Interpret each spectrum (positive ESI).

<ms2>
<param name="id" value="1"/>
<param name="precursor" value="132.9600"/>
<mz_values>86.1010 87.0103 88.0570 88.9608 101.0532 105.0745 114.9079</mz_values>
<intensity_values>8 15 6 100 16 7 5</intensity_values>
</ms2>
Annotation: Likely inorganic or metal-containing ion. A better scan would help confirm this. (p = 0.78). Elutes at 16 s.

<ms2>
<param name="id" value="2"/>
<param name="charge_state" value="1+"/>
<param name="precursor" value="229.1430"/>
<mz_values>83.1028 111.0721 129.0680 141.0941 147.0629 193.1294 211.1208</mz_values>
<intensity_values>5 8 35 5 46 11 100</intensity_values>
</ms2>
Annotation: Ion formula C12H21O4+; adduct and structure open. A better scan would help confirm this. Some main peaks are unassigned, so the spectrum may be mixed. Elutes at 17 s.

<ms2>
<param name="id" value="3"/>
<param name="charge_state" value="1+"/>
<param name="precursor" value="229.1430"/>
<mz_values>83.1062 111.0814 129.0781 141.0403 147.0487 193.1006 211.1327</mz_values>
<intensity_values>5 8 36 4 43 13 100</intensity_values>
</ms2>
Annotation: Tentative composition C12H21O4+. A better scan would help confirm this. (p = 0.87). Elutes at 19 s.
Peaks:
211.1327: C12H19O3+ loss of H2O
111.0814: C7H11O+ loss of C5H10O3

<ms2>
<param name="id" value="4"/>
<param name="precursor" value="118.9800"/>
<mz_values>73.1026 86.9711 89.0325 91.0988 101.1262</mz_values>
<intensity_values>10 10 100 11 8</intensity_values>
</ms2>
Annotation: Likely inorganic or metal-containing ion. A better scan would help confirm this. (p = 0.78). Elutes at 19 s.

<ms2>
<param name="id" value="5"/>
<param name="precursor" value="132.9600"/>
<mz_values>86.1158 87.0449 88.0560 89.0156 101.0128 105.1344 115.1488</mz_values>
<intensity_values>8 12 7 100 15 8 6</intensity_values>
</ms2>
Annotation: Likely inorganic or metal-containing ion. A better scan would help confirm this. (p = 0.78). Elutes at 20 s.

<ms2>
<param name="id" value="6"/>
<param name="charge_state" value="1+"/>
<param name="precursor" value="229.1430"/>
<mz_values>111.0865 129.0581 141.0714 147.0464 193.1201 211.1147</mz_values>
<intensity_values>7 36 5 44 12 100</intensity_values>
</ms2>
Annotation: Tentative composition C12H21O4+. A better scan would help confirm this. Some main peaks are unassigned, so the spectrum may be mixed. Elutes at 20 s.

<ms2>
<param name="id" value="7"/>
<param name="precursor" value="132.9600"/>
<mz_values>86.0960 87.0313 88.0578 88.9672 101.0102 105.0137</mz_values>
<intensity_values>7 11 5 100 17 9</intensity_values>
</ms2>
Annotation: Likely inorganic or metal-containing ion. A better scan would help confirm this. (p = 0.78). Elutes at 21 s.

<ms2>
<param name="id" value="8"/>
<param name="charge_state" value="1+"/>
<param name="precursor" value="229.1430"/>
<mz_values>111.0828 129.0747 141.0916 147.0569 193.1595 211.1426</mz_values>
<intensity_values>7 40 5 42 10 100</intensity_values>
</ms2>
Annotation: Tentative composition C12H21O4+. A better scan would help confirm this. Some main peaks are unassigned, so the spectrum may be mixed. Elutes at 21 s.

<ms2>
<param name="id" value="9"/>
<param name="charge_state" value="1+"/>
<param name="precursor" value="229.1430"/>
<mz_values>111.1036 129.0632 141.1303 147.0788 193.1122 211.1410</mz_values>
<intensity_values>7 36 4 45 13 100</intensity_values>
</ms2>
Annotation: Tentative composition C12H21O4+. A better scan would help confirm this. Some main peaks are unassigned, so the spectrum may be mixed. Elutes at 22 s.

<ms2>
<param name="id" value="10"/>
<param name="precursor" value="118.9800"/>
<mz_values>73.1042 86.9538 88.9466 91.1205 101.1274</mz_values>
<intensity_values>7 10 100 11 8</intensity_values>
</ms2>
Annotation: Likely inorganic or metal-containing ion. A better scan would help confirm this. (p = 0.78). Elutes at 22 s.

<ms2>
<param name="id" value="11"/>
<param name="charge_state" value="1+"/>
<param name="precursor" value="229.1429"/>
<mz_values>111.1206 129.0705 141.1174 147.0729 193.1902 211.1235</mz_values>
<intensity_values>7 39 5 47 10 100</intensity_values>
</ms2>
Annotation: Tentative composition C12H21O4+. A better scan would help confirm this. Some main peaks are unassigned, so the spectrum may be mixed. Elutes at 23 s.

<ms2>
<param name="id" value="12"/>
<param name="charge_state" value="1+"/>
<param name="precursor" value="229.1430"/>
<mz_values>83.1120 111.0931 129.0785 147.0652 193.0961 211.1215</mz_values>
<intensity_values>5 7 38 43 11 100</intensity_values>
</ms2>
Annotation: Ion formula C12H21O4+; adduct and structure open. A better scan would help confirm this. Some main peaks are unassigned, so the spectrum may be mixed. Elutes at 24 s.

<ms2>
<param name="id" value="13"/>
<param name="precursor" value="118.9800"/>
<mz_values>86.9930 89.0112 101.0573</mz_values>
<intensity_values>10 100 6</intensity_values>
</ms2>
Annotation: Likely inorganic or metal-containing ion. A better scan would help confirm this. (p = 0.78). Elutes at 24 s.

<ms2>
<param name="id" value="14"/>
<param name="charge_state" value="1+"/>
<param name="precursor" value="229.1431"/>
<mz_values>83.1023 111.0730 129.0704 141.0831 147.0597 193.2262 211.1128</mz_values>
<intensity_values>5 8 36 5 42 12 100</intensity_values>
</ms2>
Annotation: Ion formula C12H21O4+; adduct and structure open. A better scan would help confirm this. Some main peaks are unassigned, so the spectrum may be mixed. Elutes at 25 s.

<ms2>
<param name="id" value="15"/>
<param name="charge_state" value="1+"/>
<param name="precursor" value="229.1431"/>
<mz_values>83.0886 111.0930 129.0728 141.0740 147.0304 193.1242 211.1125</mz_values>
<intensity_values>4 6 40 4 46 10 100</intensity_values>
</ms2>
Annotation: Ion formula C12H21O4+; adduct and structure open. A better scan would help confirm this. Some main peaks are unassigned, so the spectrum may be mixed. Elutes at 27 s.

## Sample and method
Species: Homo sapiens
Mass spectrometer: LTQ Orbitrap Velos (Thermo Scientific)
This injection: material: maternal plasma
Title: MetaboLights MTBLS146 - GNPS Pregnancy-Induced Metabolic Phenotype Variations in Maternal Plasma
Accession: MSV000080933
